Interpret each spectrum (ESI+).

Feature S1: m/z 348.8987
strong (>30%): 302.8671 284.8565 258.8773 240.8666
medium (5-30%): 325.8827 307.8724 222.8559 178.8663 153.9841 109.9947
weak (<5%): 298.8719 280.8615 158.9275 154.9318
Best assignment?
Reads as inorganic or metal-containing ion. Observed at 0.0 min.

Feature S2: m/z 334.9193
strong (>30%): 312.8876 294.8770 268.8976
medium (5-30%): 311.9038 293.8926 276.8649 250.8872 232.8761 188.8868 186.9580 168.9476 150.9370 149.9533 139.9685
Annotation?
Reads as inorganic or metal-containing ion. Observed at 0.0 min.

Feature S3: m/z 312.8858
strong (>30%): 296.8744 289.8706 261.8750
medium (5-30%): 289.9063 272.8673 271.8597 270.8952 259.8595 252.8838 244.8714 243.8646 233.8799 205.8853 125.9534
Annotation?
Reads as inorganic or metal-containing ion. Observed at 0.0 min.

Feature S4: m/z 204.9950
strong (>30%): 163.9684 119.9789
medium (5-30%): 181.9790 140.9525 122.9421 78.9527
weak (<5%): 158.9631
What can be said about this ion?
Reads as inorganic or metal-containing ion. Observed at 0.1 min.

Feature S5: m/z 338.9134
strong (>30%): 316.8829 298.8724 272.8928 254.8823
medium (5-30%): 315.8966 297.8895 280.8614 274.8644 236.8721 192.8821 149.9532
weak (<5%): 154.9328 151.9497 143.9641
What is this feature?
Reads as inorganic or metal-containing ion. Observed at 0.1 min.

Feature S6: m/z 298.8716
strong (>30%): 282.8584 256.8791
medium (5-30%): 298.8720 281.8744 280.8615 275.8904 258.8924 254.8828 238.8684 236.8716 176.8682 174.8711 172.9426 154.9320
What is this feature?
Reads as inorganic or metal-containing ion. Observed at 0.1 min.

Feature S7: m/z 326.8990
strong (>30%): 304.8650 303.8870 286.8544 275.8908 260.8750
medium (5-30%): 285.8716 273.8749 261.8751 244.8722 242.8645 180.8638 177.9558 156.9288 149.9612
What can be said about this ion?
Reads as inorganic or metal-containing ion. Observed at 0.1 min.

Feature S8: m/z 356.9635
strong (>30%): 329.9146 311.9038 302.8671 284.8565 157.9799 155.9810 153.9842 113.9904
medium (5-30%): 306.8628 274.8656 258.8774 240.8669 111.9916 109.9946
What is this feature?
Reads as inorganic or metal-containing ion. Observed at 0.1 min.

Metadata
Organism or sample type: Escherichia coli
Acquired on: Q Exactive
Strain: Nissle
Material: culture extract
Method: native metabolomics
Treatment: domoic acid
Data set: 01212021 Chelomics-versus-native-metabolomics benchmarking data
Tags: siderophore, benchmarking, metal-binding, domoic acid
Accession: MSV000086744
